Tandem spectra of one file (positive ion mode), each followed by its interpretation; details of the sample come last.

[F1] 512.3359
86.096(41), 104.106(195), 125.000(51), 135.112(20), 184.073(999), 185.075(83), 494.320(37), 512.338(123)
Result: Tentatively the lipid LPC 16:0;O (C24H50NO8P, [M+H]+). This scan alone may not settle the call. Confidence 0.77. tR 264 s.
Fragment ions: 512.338 = C24H51NO8P+ precursor | 184.073 = C5H15NO4P+ | 125.000 = C2H6O4P+ | 104.106 = C5H14NO+ | 86.096 = C5H12N+

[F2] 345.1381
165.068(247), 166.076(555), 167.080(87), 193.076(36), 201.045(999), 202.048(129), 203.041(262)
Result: Likely De(carboxymethoxy) cetirizine acetic acid, O=C(O)CN1CCN(C(c2ccccc2)c2ccc(Cl)cc2)CC1 (C19H21ClN2O2, [M+H]+). Confidence 0.78. tR 216 s.
Fragment ions: 201.045 = C13H10Cl+ | 166.076 = C13H10+• | 165.068 = C7H14ClO2+
Ranked candidates for C19H21ClN2O2 [M+H]+: De(carboxymethoxy) cetirizine acetic acid, O=C(O)CN1CCN(C(c2ccccc2)c2ccc(Cl)cc2)CC1 0.78 | not listed 0.22

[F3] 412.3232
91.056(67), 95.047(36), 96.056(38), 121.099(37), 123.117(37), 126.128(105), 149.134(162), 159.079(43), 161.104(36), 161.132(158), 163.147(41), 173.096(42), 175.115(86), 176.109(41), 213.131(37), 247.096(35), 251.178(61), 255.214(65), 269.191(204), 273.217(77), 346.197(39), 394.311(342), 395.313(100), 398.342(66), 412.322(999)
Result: By mass alone: 163.147 C12H19+, 161.132 C12H17+, 123.117 C9H15+. Formula: undetermined. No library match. tR 269 s.

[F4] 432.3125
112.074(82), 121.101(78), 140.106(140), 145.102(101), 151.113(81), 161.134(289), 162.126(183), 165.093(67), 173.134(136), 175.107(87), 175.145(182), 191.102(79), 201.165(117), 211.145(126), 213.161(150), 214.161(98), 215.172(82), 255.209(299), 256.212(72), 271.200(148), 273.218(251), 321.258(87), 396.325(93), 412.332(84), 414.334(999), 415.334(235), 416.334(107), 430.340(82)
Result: Ion formula C26H42NO4+; adduct and structure open. Some main peaks are unassigned, so the spectrum may be mixed. tR 243 s.

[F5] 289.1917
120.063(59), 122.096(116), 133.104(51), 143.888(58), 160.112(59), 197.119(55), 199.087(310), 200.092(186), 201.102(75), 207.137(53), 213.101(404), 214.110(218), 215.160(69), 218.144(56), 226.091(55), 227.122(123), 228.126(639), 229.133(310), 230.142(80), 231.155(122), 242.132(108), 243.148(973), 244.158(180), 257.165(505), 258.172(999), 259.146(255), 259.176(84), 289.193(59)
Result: Ion formula probably C17H25N2O2+. This scan alone may not settle the call. Confidence 0.72. tR 268 s.
Fragment ions: 289.193 = C17H25N2O2+ precursor | 258.172 = C16H22N2O+• | 257.165 = C16H21N2O+ (CH4O lost) | 243.148 = C15H19N2O+ (C2H6O lost) | 214.110 = C13H14N2O+• | 207.137 = C13H19O2+ (C4H6N2 lost) | 201.102 = C12H13N2O+ (C5H12O lost) | 160.112 = C11H14N+ | 122.096 = C8H12N+

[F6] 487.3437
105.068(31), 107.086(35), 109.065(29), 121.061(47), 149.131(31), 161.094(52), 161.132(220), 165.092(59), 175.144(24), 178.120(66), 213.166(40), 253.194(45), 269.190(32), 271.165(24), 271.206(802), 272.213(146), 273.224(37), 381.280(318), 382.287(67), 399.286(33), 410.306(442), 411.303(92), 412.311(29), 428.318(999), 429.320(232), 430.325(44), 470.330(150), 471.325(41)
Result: Ion formula probably C30H47O5+. This spectrum alone may not be enough to confirm it. tR 251 s.

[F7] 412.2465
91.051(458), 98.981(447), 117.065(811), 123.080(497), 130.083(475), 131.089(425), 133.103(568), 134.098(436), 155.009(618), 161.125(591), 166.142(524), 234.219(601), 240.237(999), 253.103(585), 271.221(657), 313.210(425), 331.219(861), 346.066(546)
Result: Ion formula probably C18H39NO7P+. This scan alone may not settle the call. Some main peaks are unassigned, so the spectrum may be mixed. tR 306 s.

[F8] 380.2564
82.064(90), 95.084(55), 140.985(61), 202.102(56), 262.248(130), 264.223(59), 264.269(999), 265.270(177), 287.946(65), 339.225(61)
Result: Ion formula probably C18H39NO5P+. This scan alone may not settle the call. Some main peaks are unassigned, so the spectrum may be mixed. tR 343 s.

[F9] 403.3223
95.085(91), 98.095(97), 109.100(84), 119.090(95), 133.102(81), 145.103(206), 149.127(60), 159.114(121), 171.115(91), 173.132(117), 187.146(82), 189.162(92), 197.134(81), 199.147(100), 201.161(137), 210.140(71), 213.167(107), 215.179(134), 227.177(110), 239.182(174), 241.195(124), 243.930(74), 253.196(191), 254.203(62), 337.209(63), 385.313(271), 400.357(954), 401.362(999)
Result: Ion formula C26H43O3+; adduct and structure open. This scan alone may not settle the call. Some main peaks are unassigned, so the spectrum may be mixed. tR 274 s.

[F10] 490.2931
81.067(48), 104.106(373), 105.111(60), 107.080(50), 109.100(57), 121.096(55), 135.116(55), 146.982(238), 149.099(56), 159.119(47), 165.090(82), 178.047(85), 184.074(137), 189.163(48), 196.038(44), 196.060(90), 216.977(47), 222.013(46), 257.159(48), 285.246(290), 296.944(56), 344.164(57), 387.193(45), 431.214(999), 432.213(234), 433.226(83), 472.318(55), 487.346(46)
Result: Tentatively the lipid LPC 14:0 (C22H46NO7P, [M+Na]+). Confidence 0.66. tR 349 s.
Fragment ions: 431.214 = C19H37NaO7P+ (C3H9N lost) | 222.013 = C4H10NNaO6P+ | 196.060 = C9H10NO4+ | 189.163 = C14H21+ | 165.090 = C10H13O2+ | 146.982 = C2H5NaO4P+ | 135.116 = C10H15+ | 109.100 = C8H13+ | 104.106 = C5H14NO+

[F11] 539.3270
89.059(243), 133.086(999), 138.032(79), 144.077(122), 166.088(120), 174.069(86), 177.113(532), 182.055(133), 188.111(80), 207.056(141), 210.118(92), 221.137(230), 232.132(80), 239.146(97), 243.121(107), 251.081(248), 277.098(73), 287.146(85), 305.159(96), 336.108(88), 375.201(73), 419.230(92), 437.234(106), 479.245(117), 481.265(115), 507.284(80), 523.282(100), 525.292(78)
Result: By mass alone: 133.086 C6H13O3+, 89.059 C4H9O2+. Formula: undetermined. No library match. tR 194 s.

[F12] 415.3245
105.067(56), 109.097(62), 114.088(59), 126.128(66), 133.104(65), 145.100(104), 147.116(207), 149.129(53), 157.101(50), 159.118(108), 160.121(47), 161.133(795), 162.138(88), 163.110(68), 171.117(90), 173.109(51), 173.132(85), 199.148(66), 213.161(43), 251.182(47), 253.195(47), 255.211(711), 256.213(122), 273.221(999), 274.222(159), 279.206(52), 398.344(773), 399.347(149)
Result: Ion formula C27H43O3+; adduct and structure open. This scan alone may not settle the call. tR 266 s.

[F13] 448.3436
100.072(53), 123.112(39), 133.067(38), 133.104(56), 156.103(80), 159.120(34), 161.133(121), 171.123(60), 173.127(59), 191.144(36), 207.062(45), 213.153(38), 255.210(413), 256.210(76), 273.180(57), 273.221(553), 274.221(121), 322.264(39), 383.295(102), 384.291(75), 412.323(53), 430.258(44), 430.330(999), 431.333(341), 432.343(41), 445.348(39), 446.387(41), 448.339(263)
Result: Ion formula C27H46NO4+; adduct and structure open. Class: Steroids and steroid derivatives. This scan alone may not settle the call. Confidence 0.98. tR 220 s.
Fragment ions: 448.339 = C27H46NO4+ precursor | 430.330 = C27H44NO3+ (H2O lost) | 383.295 = C26H39O2+ (CH7NO2 lost) | 273.221 = C19H29O+ | 255.210 = C19H27+

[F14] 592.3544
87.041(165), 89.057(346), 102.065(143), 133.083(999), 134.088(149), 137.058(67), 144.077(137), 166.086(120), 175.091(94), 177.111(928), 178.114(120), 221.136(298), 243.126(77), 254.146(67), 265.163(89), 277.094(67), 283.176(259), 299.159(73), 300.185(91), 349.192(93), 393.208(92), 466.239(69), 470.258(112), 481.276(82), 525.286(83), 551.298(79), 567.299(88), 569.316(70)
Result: By mass alone: 166.086 C9H12NO2+, 102.065 C3H8N3O+. Formula: undetermined. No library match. tR 202 s.

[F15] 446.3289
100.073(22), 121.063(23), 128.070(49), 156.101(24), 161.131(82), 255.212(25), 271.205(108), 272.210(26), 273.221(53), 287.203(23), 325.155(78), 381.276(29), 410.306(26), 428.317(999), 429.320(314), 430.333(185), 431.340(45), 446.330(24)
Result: Ion formula C27H44NO4+; adduct and structure open. This scan alone may not settle the call. tR 190 s.

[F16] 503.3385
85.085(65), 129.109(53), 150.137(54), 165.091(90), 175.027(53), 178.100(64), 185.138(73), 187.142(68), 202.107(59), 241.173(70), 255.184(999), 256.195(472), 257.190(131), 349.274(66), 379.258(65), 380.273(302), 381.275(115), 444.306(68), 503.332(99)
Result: Ion formula probably C30H47O6+. This scan alone may not settle the call. Some main peaks are unassigned, so the spectrum may be mixed. tR 278 s.

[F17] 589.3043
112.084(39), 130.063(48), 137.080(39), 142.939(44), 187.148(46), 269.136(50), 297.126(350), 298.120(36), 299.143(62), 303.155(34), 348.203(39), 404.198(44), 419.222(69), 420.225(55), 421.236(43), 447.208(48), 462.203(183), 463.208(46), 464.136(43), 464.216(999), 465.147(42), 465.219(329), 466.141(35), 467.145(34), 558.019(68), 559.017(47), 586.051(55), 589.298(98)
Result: Ion C33H41N4O6+, likely [M+H]+ of C33H40N4O6; structure open. Confidence 0.78. tR 234 s.
Fragment ions: 589.298 = C33H41N4O6+ precursor | 464.216 = C26H30N3O5+ | 420.225 = C25H30N3O3+ | 299.143 = C22H19O+ | 297.126 = C22H17O+ | 187.148 = C14H19+
Ranked candidates for C33H40N4O6 [M+H]+: CCC1=C(C)C(C=c2[nH]c(=Cc3[nH]c(CC4NC(=O)C(C)=C4CC)c(C)c3CCC(=O)O)c(CCC(=O)O)c2C)=NC1=O 0.47 | not listed 0.53

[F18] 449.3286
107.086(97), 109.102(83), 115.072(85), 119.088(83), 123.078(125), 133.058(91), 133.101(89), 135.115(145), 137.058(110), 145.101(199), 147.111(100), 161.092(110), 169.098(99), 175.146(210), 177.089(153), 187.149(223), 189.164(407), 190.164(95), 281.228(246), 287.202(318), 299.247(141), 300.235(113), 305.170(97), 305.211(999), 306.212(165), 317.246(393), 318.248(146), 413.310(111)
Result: Ion formula C27H45O5+; adduct and structure open. This scan alone may not settle the call. tR 336 s.

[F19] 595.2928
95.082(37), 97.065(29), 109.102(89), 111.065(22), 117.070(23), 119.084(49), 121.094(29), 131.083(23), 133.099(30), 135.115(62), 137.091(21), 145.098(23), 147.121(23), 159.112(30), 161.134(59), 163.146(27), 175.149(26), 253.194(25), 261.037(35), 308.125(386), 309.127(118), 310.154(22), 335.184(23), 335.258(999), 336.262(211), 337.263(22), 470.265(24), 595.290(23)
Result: Likely the lipid LPI 18:3 (C27H47O12P, [M+H]+). Another ion of the same compound would help confirm this. Confidence 0.74. tR 319 s.
Fragment ions: 595.290 = C27H48O12P+ precursor | 335.258 = C21H35O3+ | 308.125 = C16H20O6+• | 135.115 = C10H15+ | 119.084 = C9H11+

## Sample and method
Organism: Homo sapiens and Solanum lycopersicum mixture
Mass spectrometer: maXis
Material: mixture of human serum (NIST SRM 1950), human fecal extracts and tomato seedling extract
Serum percent: 40
Extract: 70/30 methanol/water, SPE Oasis HLB
Title: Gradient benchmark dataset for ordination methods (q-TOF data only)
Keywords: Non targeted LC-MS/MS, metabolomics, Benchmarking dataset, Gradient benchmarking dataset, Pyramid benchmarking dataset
